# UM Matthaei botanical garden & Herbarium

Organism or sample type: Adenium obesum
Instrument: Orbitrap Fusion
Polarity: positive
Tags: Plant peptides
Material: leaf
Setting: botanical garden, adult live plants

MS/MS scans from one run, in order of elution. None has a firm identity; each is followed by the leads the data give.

add_spectrum(title=1, precursor=616.2608, charge_state="1+", retention_time_s=254, productMz=np.array([85.029, 97.029, 127.039, 145.050, 149.060, 161.059, 177.054, 181.086, 191.070, 193.086, 207.065, 209.081, 300.089, 308.203, 369.134, 371.135]), i=np.array([79, 24, 43, 82, 114, 32, 56, 361, 36, 105, 52, 999, 20, 23, 23, 53]), ann=["C4H5O2+", "", "C6H7O3+", "C6H9O4+", "C9H9O2+", "", "C10H9O3+", "C10H13O3+", "", "C11H13O3+", "C11H11O4+", "C11H13O4+", "", "", "", "C17H23O9+"])
Call: [M+NH4]+ of C28H38O14; a weak lead is COc1cc(C=CCO)cc(OC)c1OC(CO)C(O)c1cc(OC)c(OC2OC(CO)C(O)C(O)C2O)c(OC)c1 or something close to it. Class: Lignan glycosides.
Candidates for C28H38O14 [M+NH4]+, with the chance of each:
  COc1cc(C=CCO)cc(OC)c1OC(CO)C(O)c1cc(OC)c(OC2OC(CO)C(O)C(O)C2O)c(OC)c1 0.11
  COc1cc(C(O)C(COC2OC(CO)C(O)C(O)C2O)Oc2c(OC)cc(C=CCO)cc2OC)cc(OC)c1O 0.09
  COc1cc(C(O)C(CO)Oc2c(OC)cc(C=CCOC3OC(CO)C(O)C(O)C3O)cc2OC)cc(OC)c1O 0.04
  COc1cc(C(O)C(COC2C(O)OC(CO)C(O)C2O)Oc2c(OC)cc(C=CCO)cc2OC)cc(OC)c1O 0.03
  something else 0.73

add_spectrum(title=2, precursor=616.2604, charge_state="1+", retention_time_s=254, productMz=np.array([50.998, 85.029, 108.127, 145.050, 149.060, 161.060, 181.086, 193.086, 209.080, 287.259, 338.086, 338.122, 356.938]), i=np.array([37, 84, 45, 101, 138, 68, 297, 113, 999, 46, 69, 90, 47]), ann=["", "C4H5O2+", "", "C6H9O4+", "C9H9O2+", "C10H9O2+", "C10H13O3+", "C11H13O3+", "C11H13O4+", "C17H35O3+", "C15H16NO8+", "C16H20NO7+", ""])
Call: [M+NH4]+ of C28H38O14; a weak lead is COc1cc(C=CCO)cc(OC)c1OC(CO)C(O)c1cc(OC)c(OC2OC(CO)C(O)C(O)C2O)c(OC)c1 or something close to it.

add_spectrum(title=3, precursor=525.1581, charge_state="1+", retention_time_s=258, productMz=np.array([74.026, 197.779, 207.065, 231.894, 274.926, 363.070, 407.106, 451.119, 507.147, 525.157]), i=np.array([17, 18, 75, 22, 21, 464, 21, 93, 167, 999]), ann=["", "", "C11H11O4+", "", "", "C15H16NaO9+", "", "", "C22H28NaO12+", "precursor"])
Call: Ion formula probably C22H30NaO13+.

add_spectrum(title=4, precursor=712.2447, charge_state="1+", retention_time_s=258, productMz=np.array([58.017, 65.986, 97.029, 109.029, 127.039, 137.060, 145.050, 151.039, 243.049, 272.104, 273.112, 346.217, 515.154, 592.482]), i=np.array([34, 41, 47, 999, 138, 107, 97, 85, 604, 163, 127, 49, 764, 65]), ann=["", "", "C5H5O2+", "C6H5O2+", "C6H7O3+", "C8H9O2+", "C6H9O4+", "C8H7O3+", "C10H11O7+", "C16H16O4+•", "C16H17O4+", "C24H28NO+", "C26H27O11+", ""])
Call: Ion formula probably C32H42NO17+.
Candidates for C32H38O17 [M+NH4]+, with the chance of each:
  COc1cc(C2C3C(=O)OCC4OC(CO)(OC5OC(CO)C(O)C(O)C5O)C(OC(=O)C3C2c2ccc(O)c(OC)c2)C4O)ccc1O 0.34
  Sucrose 1',4'-(4,4'-dihydroxy-3,3'-dimethoxy-b-truxinate), COc1cc(C2C3C(=O)OCC4(OC5OC(CO)C(O)C(O)C5O)OC(CO)C(OC(=O)C3C2c2ccc(O)c(OC)c2)C4O)ccc1O 0.07
  something else 0.59

add_spectrum(title=5, precursor=712.2444, charge_state="1+", retention_time_s=259, productMz=np.array([85.029, 97.029, 109.029, 127.039, 137.059, 145.050, 151.038, 243.049, 272.104, 273.112, 288.687, 301.300, 325.106, 353.100, 361.124, 421.766, 515.155, 629.226]), i=np.array([59, 71, 999, 137, 111, 72, 83, 698, 170, 126, 52, 51, 52, 83, 59, 53, 812, 57]), ann=["C4H5O2+", "C5H5O2+", "C6H5O2+", "C6H7O3+", "C8H9O2+", "C6H9O4+", "C8H7O3+", "C10H11O7+", "C16H16O4+•", "C16H17O4+", "", "", "C19H17O5+", "", "C26H17O2+", "", "C26H27O11+", ""])
Call: Ion formula probably C32H42NO17+.
Candidates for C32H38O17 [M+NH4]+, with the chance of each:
  COc1cc(C2C3C(=O)OCC4OC(CO)(OC5OC(CO)C(O)C(O)C5O)C(OC(=O)C3C2c2ccc(O)c(OC)c2)C4O)ccc1O 0.34
  Sucrose 1',4'-(4,4'-dihydroxy-3,3'-dimethoxy-b-truxinate), COc1cc(C2C3C(=O)OCC4(OC5OC(CO)C(O)C(O)C5O)OC(CO)C(OC(=O)C3C2c2ccc(O)c(OC)c2)C4O)ccc1O 0.07
  something else 0.59

add_spectrum(title=6, precursor=578.2079, charge_state="1+", retention_time_s=269, productMz=np.array([69.034, 99.044, 109.029, 127.039, 145.049, 177.054, 187.060, 195.065, 321.096, 338.113, 339.107, 400.729, 542.199]), i=np.array([46, 77, 137, 406, 38, 999, 29, 65, 130, 32, 876, 20, 41]), ann=["C4H5O+", "C5H7O2+", "C6H5O2+", "C6H7O3+", "", "C10H9O3+", "", "C10H11O4+", "C16H17O7+", "", "C16H19O8+", "", ""])
Call: [M+NH4]+ of C24H32O15; a weak lead is COc1cc(C=CC(=O)OCC2OC(CO)(OC3OC(COC(C)=O)C(O)C(O)C3O)C(O)C2O)ccc1O or something close to it. Class: Cinnamic acids and derivatives.
Candidates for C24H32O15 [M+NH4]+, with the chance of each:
  COc1cc(C=CC(=O)OCC2OC(CO)(OC3OC(COC(C)=O)C(O)C(O)C3O)C(O)C2O)ccc1O 0.23
  something else 0.77

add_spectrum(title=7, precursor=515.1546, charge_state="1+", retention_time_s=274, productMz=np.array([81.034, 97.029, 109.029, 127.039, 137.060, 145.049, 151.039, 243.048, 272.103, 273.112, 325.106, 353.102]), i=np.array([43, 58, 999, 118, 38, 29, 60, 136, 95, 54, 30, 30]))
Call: Fragments with one fitting formula: 109.029 C6H5O2+, 97.029 C5H5O2+.

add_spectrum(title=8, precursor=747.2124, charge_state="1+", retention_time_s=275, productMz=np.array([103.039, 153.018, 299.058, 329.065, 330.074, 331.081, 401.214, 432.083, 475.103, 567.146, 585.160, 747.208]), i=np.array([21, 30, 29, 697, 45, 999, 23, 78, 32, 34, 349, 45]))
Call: Ion formula probably C33H40NaO18+. A better scan would help confirm this.
Candidates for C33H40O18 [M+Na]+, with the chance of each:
  COc1cc(C=CC(=O)OC2C(O)C(CO)OC2(COC(=O)C=Cc2cc(OC)c(O)c(OC)c2)OC2OC(CO)C(O)C(O)C2O)ccc1O 0.12
  Arillanin A, COc1cc(C=CC(=O)OC2C(O)C(CO)OC2(CO)OC2OC(COC(=O)C=Cc3cc(OC)c(O)c(OC)c3)C(O)C(O)C2O)ccc1O 0.07
  2-Feruloyl-1-sinapoylgentiobiose, COc1cc(C=CC(=O)OC2C(OC(=O)C=Cc3cc(OC)c(O)c(OC)c3)OC(COC3OC(CO)C(O)C(O)C3O)C(O)C2O)ccc1O 0.07
  COc1cc(C=CC(=O)OC2C(O)C(CO)OC(OC3(CO)OC(COC(=O)C=Cc4cc(OC)c(O)c(OC)c4)C(O)C3O)C2O)ccc1O 0.04
  COc1cc(C=CC(=O)OCC2(OC3OC(CO)C(O)C(O)C3O)OC(CO)C(O)C2OC(=O)C=Cc2cc(OC)c(O)c(OC)c2)ccc1O 0.03
  something else 0.67

add_spectrum(title=9, precursor=848.3325, charge_state="1+", retention_time_s=277, productMz=np.array([149.059, 161.060, 163.039, 175.039, 177.054, 177.090, 181.086, 191.070, 193.085, 195.065, 207.065, 209.081, 231.065, 351.106, 369.118, 397.127]), i=np.array([22, 34, 62, 45, 27, 21, 32, 107, 58, 36, 999, 168, 21, 81, 79, 22]), ann=["", "", "C9H7O3+", "C10H7O3+", "", "", "", "C11H11O3+", "C11H13O3+", "", "C11H11O4+", "C11H13O4+", "", "", "C17H21O9+", ""])
Call: C41H54NO18+; most likely C41H50O18 as [M+NH4]+. No structure assigned.

add_spectrum(title=10, precursor=848.3326, charge_state="1+", retention_time_s=281, productMz=np.array([97.029, 149.060, 163.039, 175.038, 177.054, 181.086, 191.070, 193.085, 207.065, 209.081, 210.088, 225.075, 351.108, 369.117]), i=np.array([22, 51, 26, 86, 24, 87, 51, 51, 999, 345, 41, 23, 64, 184]), ann=["", "C9H9O2+", "", "C10H7O3+", "", "C10H13O3+", "C11H11O3+", "C11H13O3+", "C11H11O4+", "C11H13O4+", "", "", "C17H19O8+", "C17H21O9+"])
Call: C41H54NO18+; most likely C41H50O18 as [M+NH4]+. No structure assigned.

add_spectrum(title=11, precursor=416.2639, charge_state="1+", retention_time_s=281, productMz=np.array([107.086, 121.101, 133.101, 135.081, 137.096, 149.132, 163.148, 173.132, 191.143, 209.153]), i=np.array([29, 20, 997, 40, 293, 91, 29, 58, 999, 373]), ann=["", "", "C10H13+", "", "C9H13O+", "C11H17+", "", "C13H17+", "C13H19O+", "C13H21O2+"])
Call: C21H38NO7+; most likely C21H34O7 as [M+NH4]+. No structure assigned.

add_spectrum(title=12, precursor=848.3324, charge_state="1+", retention_time_s=284, productMz=np.array([149.060, 161.059, 163.039, 175.039, 177.055, 181.086, 191.070, 193.086, 195.065, 207.065, 209.081, 223.060, 351.107, 369.120, 386.118, 545.166]), i=np.array([55, 25, 57, 77, 24, 156, 78, 124, 41, 999, 503, 28, 41, 55, 31, 22]), ann=["C9H9O2+", "", "C9H7O3+", "C10H7O3+", "", "C10H13O3+", "C11H11O3+", "C11H13O3+", "C10H11O4+", "C11H11O4+", "C11H13O4+", "", "C17H19O8+", "C17H21O9+", "", ""])
Call: C41H54NO18+; most likely C41H50O18 as [M+NH4]+. No structure assigned.

add_spectrum(title=13, precursor=848.3325, charge_state="1+", retention_time_s=285, productMz=np.array([163.039, 175.038, 181.085, 193.086, 207.065, 209.080, 264.015, 389.437, 432.719, 586.920]), i=np.array([54, 69, 97, 117, 999, 368, 58, 54, 55, 56]), ann=["C9H7O3+", "C10H7O3+", "C10H13O3+", "C11H13O3+", "C11H11O4+", "C11H13O4+", "C11H6NO7+", "", "", ""])
Call: C41H54NO18+; most likely C41H50O18 as [M+NH4]+. No structure assigned.

add_spectrum(title=14, precursor=490.2285, charge_state="1+", retention_time_s=288, productMz=np.array([57.034, 71.050, 75.045, 83.050, 85.029, 111.044, 127.039, 129.055, 145.049, 146.081, 147.065, 164.092, 165.091, 180.086]), i=np.array([58, 566, 39, 44, 999, 36, 41, 667, 42, 21, 233, 62, 136, 21]), ann=["C3H5O+", "C4H7O+", "", "C5H7O+", "C4H5O2+", "", "C6H7O3+", "C6H9O3+", "C6H9O4+", "", "C6H11O4+", "C6H14NO4+", "C10H13O2+", ""])
Call: [M+NH4]+ of C22H32O11; a weak lead is Eugenol rutinoside, C=CCc1ccc(OC2OC(COC3OC(C)C(O)C(O)C3O)C(O)C(O)C2O)c(OC)c1 or something close to it.
Candidates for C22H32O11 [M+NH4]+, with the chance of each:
  Eugenol rutinoside, C=CCc1ccc(OC2OC(COC3OC(C)C(O)C(O)C3O)C(O)C(O)C2O)c(OC)c1 0.35
  something else 0.65

add_spectrum(title=15, precursor=520.2383, charge_state="1+", retention_time_s=289, productMz=np.array([57.034, 71.050, 75.044, 83.050, 85.029, 105.071, 111.044, 129.055, 147.065, 162.076, 163.075, 164.092, 195.101, 207.065, 207.102, 287.128, 305.137, 495.766]), i=np.array([46, 491, 48, 101, 863, 37, 38, 616, 171, 37, 135, 95, 999, 63, 59, 57, 57, 41]), ann=["C3H5O+", "C4H7O+", "C3H7O2+", "C5H7O+", "C4H5O2+", "", "", "C6H9O3+", "C6H11O4+", "", "C10H11O2+", "C6H14NO4+", "C11H15O3+", "C11H11O4+", "C12H15O3+", "", "", ""])
Call: [M+NH4]+ of C23H34O12; a weak lead is C=CCc1cc(OC)c(OC2OC(COC3OC(C)C(O)C(O)C3O)C(O)C(O)C2O)c(OC)c1 or something close to it.
Candidates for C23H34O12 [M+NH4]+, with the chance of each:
  C=CCc1cc(OC)c(OC2OC(COC3OC(C)C(O)C(O)C3O)C(O)C(O)C2O)c(OC)c1 0.38
  something else 0.62
